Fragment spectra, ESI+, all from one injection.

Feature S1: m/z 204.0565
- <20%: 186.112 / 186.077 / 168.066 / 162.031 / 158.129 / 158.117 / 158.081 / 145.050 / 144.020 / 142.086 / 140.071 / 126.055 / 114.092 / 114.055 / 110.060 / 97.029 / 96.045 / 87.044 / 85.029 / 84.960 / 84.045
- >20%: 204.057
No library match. No formula scored well. Low-mass fragments fit 158.081 C7H12NO3+, 142.086 C7H12NO2+, 126.055 C6H8NO2+. RT 22 s.

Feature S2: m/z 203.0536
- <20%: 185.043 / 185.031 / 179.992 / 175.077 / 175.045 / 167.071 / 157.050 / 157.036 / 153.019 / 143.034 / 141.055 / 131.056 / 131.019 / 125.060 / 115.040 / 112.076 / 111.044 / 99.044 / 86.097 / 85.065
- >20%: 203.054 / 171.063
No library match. No formula scored well. Precursor loses H2O to 185.043. Low-mass fragments fit 125.060 C7H9O2+, 111.044 C6H7O2+, 99.044 C5H7O2+, 85.065 C5H9O+. RT 29 s.

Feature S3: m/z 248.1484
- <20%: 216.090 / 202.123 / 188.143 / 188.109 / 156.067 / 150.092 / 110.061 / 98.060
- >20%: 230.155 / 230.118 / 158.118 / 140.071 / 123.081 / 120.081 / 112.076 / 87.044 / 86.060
Best ion formula, uncertain: C11H22NO5+. This spectrum alone may not be enough to confirm it. RT 36 s.
Ranked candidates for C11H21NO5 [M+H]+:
- 7-[bis(2-hydroxyethyl)amino]-7-oxoheptanoic acid, O=C(O)CCCCCC(=O)N(CCO)CCO 0.16
- O=C(O)CCCCCC(=O)OCCNCCO (in silico) 0.05
- none of these 0.79
Peak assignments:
- 158.118 C8H16NO2+ (C3H6O3 lost)
- 150.092 C9H12NO+ (C2H10O4 lost)
- 120.081 C8H10N+
- 112.076 C6H10NO+
- 110.061 C6H8NO+
- 98.060 C5H8NO+
- 87.044 C4H7O2+
- 86.060 C4H8NO+

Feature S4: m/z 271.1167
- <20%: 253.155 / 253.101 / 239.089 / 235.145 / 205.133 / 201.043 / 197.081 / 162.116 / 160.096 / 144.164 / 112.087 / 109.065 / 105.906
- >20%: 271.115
Best ion formula, uncertain: C11H20NaO6+. A better scan would help confirm this. RT 49 s.

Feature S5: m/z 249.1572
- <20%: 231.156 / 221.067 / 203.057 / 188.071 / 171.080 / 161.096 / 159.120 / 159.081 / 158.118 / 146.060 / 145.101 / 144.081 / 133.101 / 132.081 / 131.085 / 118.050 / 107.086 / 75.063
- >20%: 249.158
The ion is C12H22N2NaO2+. Another ion of the same compound would help confirm this. RT 54 s.

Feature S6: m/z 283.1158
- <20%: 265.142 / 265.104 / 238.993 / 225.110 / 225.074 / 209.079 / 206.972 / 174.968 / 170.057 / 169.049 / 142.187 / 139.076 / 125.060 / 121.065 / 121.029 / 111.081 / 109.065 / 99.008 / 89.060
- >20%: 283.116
C12H20NaO6+; most likely C12H20O6 as [M+Na]+. No structure assigned. RT 56 s.
Ranked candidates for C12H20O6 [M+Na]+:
- CC1(C)OC2C(O)C3OC(C)(C)OC3C(O)C2O1 0.04
- CC1(C)OCC(C2OC(O)C3OC(C)(C)OC32)O1 0.04
- CC1(C)OCC(C2OC(O)C3(O)C(C)(C)C23O)O1 0.03
- none of these 0.89
Peak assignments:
- 283.116 C12H20NaO6+ precursor
- 265.104 C12H18NaO5+ (H2O lost)
- 225.110 C10H18NaO4+ (C2H2O2 lost)
- 225.074 C9H14NaO5+ (C3H6O lost)
- 209.079 C9H14NaO4+ (C3H6O2 lost)
- 170.057 C8H10O4+•
- 169.049 C8H9O4+
- 139.076 C8H11O2+
- 125.060 C7H9O2+
- 121.065 C8H9O+
- 121.029 C7H5O2+
- 111.081 C7H11O+
- 109.065 C7H9O+
- 99.008 C4H3O3+
- 89.060 C4H9O2+

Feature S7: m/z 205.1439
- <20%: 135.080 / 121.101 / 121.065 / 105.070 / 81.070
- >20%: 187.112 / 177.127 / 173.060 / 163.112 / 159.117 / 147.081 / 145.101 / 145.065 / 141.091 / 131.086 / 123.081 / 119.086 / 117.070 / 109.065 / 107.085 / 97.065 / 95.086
C10H21O4+; most likely C10H20O4 as [M+H]+. No structure assigned. RT 164 s.

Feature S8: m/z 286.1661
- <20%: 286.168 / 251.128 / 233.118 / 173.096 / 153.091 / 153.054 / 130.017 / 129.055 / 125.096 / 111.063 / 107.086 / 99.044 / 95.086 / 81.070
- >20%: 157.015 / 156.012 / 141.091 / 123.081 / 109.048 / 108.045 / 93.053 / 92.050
Best ion formula, uncertain: C14H24NO5+. RT 168 s.

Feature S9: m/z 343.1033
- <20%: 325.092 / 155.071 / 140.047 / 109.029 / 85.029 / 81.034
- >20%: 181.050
Tentatively COc1cc(C(=O)OCC2OC(O)C(O)C(O)C2O)cc(OC)c1O or a related isomer (C15H20O10, [M+H-H2O]+). RT 196 s.
Ranked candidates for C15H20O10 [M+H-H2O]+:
- COc1cc(C(=O)OCC2OC(O)C(O)C(O)C2O)cc(OC)c1O 0.59
- Benzoic acid + 1O, 2MeO, O-Hex, COc1cc(C(=O)OC2OC(CO)C(O)C(O)C2O)cc(OC)c1O 0.05
- none of these 0.36
Peak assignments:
- 325.092 C15H17O8+ (H2O lost)
- 181.050 C9H9O4+
- 155.071 C8H11O3+
- 109.029 C6H5O2+
- 85.029 C4H5O2+
- 81.034 C5H5O+

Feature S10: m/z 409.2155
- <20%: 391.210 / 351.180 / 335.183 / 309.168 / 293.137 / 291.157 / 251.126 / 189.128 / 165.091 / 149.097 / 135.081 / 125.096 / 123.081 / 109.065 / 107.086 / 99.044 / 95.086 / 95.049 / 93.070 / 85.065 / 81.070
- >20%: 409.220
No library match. No formula scored well. Low-mass fragments fit 149.097 C10H13O+, 109.065 C7H9O+, 107.086 C8H11+, 99.044 C5H7O2+, 95.086 C7H11+, 95.049 C6H7O+, 93.070 C7H9+, 85.065 C5H9O+, 81.070 C6H9+. RT 206 s.

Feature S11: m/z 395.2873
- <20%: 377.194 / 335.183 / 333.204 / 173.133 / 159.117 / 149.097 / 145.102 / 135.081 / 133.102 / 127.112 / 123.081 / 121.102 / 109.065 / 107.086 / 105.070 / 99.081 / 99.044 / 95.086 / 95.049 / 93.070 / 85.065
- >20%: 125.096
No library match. No formula scored well. Low-mass fragments fit 173.133 C13H17+, 159.117 C12H15+, 149.097 C10H13O+, 145.102 C11H13+, 133.102 C10H13+, 127.112 C8H15O+, 109.065 C7H9O+, 107.086 C8H11+, 105.070 C8H9+, 99.081 C6H11O+, 99.044 C5H7O2+, 95.086 C7H11+, 93.070 C7H9+, 85.065 C5H9O+. RT 207 s.

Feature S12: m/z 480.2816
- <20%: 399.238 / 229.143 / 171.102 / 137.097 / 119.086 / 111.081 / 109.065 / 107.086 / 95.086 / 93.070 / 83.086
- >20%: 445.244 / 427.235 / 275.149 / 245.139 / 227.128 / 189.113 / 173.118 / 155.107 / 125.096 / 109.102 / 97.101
Best ion formula, uncertain: C22H42NO10+. RT 247 s.
Peak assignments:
- 445.244 C22H37O9+ (H2O + NH3 lost)
- 427.235 C22H35O8+ (2 H2O + NH3 lost)
- 399.238 C21H35O7+ (CH7NO3 lost)
- 275.149 C13H23O6+
- 245.139 C12H21O5+
- 229.143 C12H21O4+
- 227.128 C12H19O4+
- 189.113 C9H17O4+
- 173.118 C9H17O3+
- 171.102 C9H15O3+
- 155.107 C9H15O2+
- 137.097 C9H13O+
- 119.086 C9H11+
- 111.081 C7H11O+
- 109.102 C8H13+
- 109.065 C7H9O+
- 107.086 C8H11+
- 97.101 C7H13+
- 95.086 C7H11+
- 93.070 C7H9+
- 83.086 C6H11+

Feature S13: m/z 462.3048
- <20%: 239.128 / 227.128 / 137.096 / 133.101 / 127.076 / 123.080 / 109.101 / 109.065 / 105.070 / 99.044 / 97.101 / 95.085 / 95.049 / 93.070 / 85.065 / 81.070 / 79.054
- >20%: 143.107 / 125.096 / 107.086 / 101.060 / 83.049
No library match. Tentative formulas, best first: C23H44NO8+ (score 0.24, explains 100%). Low-mass fragments fit 137.096 C9H13O+, 133.101 C10H13+, 127.076 C7H11O2+, 109.101 C8H13+, 107.086 C8H11+, 105.070 C8H9+, 101.060 C5H9O2+, 99.044 C5H7O2+, 97.101 C7H13+, 95.085 C7H11+, 95.049 C6H7O+, 93.070 C7H9+, 85.065 C5H9O+, 83.049 C5H7O+, 81.070 C6H9+, 79.054 C6H7+. RT 265 s.

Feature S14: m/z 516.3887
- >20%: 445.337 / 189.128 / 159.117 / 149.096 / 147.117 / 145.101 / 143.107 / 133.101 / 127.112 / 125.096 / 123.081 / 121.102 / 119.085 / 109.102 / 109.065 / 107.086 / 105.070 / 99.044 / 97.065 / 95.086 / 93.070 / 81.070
Best ion formula, uncertain: C28H54NO7+. This spectrum alone may not be enough to confirm it. RT 267 s.
Peak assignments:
- 189.128 C13H17O+
- 159.117 C12H15+
- 149.096 C10H13O+
- 147.117 C11H15+
- 145.101 C11H13+
- 143.107 C8H15O2+
- 133.101 C10H13+
- 127.112 C8H15O+
- 119.085 C9H11+
- 109.102 C8H13+
- 109.065 C7H9O+
- 107.086 C8H11+
- 105.070 C8H9+
- 99.044 C5H7O2+
- 97.065 C6H9O+
- 95.086 C7H11+
- 93.070 C7H9+
- 81.070 C6H9+

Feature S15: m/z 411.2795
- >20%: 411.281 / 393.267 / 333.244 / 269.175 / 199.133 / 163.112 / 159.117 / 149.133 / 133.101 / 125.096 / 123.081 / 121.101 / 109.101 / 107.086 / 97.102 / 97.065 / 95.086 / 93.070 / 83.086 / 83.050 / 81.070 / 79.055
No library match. No formula scored well. Low-mass fragments fit 163.112 C11H15O+, 159.117 C12H15+, 149.133 C11H17+, 133.101 C10H13+, 109.101 C8H13+, 107.086 C8H11+, 97.102 C7H13+, 97.065 C6H9O+, 95.086 C7H11+, 93.070 C7H9+, 83.086 C6H11+, 83.050 C5H7O+, 81.070 C6H9+, 79.055 C6H7+. RT 285 s.

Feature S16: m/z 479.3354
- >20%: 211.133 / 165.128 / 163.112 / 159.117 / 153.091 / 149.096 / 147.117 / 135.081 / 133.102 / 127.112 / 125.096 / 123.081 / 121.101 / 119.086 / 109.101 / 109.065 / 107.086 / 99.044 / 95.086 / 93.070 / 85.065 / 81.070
Best ion formula, uncertain: C28H47O6+. RT 285 s.
Peak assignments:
- 211.133 C12H19O3+
- 165.128 C11H17O+
- 163.112 C11H15O+
- 159.117 C12H15+
- 153.091 C9H13O2+
- 149.096 C10H13O+
- 147.117 C11H15+
- 133.102 C10H13+
- 127.112 C8H15O+
- 119.086 C9H11+
- 109.101 C8H13+
- 109.065 C7H9O+
- 107.086 C8H11+
- 99.044 C5H7O2+
- 95.086 C7H11+
- 93.070 C7H9+
- 85.065 C5H9O+
- 81.070 C6H9+

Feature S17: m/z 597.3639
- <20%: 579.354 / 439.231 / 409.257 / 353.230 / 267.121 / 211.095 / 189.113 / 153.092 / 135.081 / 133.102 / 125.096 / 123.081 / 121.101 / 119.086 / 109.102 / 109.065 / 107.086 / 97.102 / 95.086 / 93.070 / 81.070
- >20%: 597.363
C30H54NaO10+; most likely C30H54O10 as [M+Na]+. No structure assigned. A better scan would help confirm this. RT 289 s.
Peak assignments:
- 597.363 C30H54NaO10+ precursor
- 579.354 C30H52NaO9+ (H2O lost)
- 439.231 C21H36NaO8+
- 409.257 C21H38NaO6+
- 353.230 C18H34NaO5+
- 267.121 C12H20NaO5+
- 211.095 C9H16NaO4+
- 189.113 C9H17O4+
- 153.092 C9H13O2+
- 133.102 C10H13+
- 119.086 C9H11+
- 109.102 C8H13+
- 109.065 C7H9O+
- 107.086 C8H11+
- 97.102 C7H13+
- 95.086 C7H11+
- 93.070 C7H9+
- 81.070 C6H9+

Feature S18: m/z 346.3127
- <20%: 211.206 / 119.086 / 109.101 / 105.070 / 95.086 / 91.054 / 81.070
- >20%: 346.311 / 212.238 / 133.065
C23H40NO+; most likely C23H40NO as [M]+. No structure assigned. RT 338 s.
Ranked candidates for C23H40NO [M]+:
- CCCCCCCCCCCC[N+](C)(C)Cc1ccc(C(C)=O)cc1 (in silico) 0.18
- none of these 0.82
Peak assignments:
- 346.311 C23H40NO+ precursor
- 212.238 C14H30N+
- 211.206 C14H27O+
- 133.065 C9H9O+
- 119.086 C9H11+
- 109.101 C8H13+
- 105.070 C8H9+
- 95.086 C7H11+
- 91.054 C7H7+
- 81.070 C6H9+

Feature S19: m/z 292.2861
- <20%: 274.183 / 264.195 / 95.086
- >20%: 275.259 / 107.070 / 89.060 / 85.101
Tentatively 2-(2-dodecoxyethoxy)ethanol, CCCCCCCCCCCCOCCOCCO or a related isomer (C16H34O3, [M+NH4]+). RT 342 s.
Ranked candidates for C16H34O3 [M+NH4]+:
- 2-(2-dodecoxyethoxy)ethanol, CCCCCCCCCCCCOCCOCCO 0.54
- 2-[2-(10-methylundecoxy)ethoxy]ethanol, CC(C)CCCCCCCCCOCCOCCO 0.04
- 2-[2-(9-methylundecoxy)ethoxy]ethanol, CCC(C)CCCCCCCCOCCOCCO 0.03
- none of these 0.39
Peak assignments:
- 275.259 C16H35O3+ (NH3 lost)
- 107.070 C4H11O3+
- 85.101 C6H13+

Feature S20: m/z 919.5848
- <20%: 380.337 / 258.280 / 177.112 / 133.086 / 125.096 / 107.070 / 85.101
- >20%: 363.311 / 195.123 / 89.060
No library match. No formula scored well. Low-mass fragments fit 133.086 C6H13O3+, 89.060 C4H9O2+, 85.101 C6H13+. Often a marker: 133.086 (polyethylene glycol unit), 89.060 (polyethylene glycol unit); isomers are possible. RT 349 s.

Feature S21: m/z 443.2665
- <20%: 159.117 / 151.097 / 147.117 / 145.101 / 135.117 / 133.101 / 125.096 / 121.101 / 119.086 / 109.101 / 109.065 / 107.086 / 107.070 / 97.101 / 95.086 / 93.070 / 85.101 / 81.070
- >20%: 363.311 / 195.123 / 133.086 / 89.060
Best ion formula, uncertain: C20H43O8S+. RT 350 s.
Ranked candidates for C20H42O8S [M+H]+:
- CCCCCCCCCCCCOCCOCCOCCOCCOS(=O)(=O)O 0.38
- none of these 0.62
Peak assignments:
- 363.311 C20H43O5+ (SO3 lost)
- 195.123 C8H19O5+
- 159.117 C12H15+
- 151.097 C6H15O4+
- 147.117 C11H15+
- 145.101 C11H13+
- 135.117 C10H15+
- 133.101 C10H13+
- 133.086 C6H13O3+
- 119.086 C9H11+
- 109.101 C8H13+
- 109.065 C7H9O+
- 107.086 C8H11+
- 107.070 C4H11O3+
- 97.101 C7H13+
- 95.086 C7H11+
- 93.070 C7H9+
- 89.060 C4H9O2+
- 85.101 C6H13+
- 81.070 C6H9+

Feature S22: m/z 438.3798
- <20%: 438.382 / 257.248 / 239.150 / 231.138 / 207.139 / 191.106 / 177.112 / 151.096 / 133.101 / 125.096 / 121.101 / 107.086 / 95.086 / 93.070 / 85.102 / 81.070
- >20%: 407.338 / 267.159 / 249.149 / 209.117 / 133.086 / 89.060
The ion is C23H52NO6+. A better scan would help confirm this. RT 355 s.

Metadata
Study organism: Homo sapiens
Acquired on: Q Exactive
Study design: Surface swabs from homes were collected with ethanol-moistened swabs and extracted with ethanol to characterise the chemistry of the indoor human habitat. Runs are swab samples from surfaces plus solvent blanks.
Setting: house
Material: surface swab
Extract: ethanol
Project: Homechem LCMS data
Tags: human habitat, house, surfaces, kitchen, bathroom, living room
